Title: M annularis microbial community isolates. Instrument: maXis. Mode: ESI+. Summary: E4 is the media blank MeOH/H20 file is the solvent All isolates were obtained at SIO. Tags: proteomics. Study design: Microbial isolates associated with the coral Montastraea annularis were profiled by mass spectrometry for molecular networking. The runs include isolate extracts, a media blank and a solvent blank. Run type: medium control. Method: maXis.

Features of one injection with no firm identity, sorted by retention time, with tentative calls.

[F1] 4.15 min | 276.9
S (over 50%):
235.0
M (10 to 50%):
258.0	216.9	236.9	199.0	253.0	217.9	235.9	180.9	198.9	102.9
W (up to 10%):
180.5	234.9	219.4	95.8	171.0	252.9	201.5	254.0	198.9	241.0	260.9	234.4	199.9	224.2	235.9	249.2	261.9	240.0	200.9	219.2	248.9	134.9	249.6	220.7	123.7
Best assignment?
Reads as inorganic or metal-containing ion. A better scan would help confirm this. (p = 0.60)

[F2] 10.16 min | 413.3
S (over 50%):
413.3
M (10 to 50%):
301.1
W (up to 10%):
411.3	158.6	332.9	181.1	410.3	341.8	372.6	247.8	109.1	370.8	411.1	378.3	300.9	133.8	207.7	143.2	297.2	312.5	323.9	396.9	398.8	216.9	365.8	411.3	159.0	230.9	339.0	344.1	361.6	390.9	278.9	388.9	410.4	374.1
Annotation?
Ion formula probably C21H37N2O6+. This spectrum alone may not be enough to confirm it.
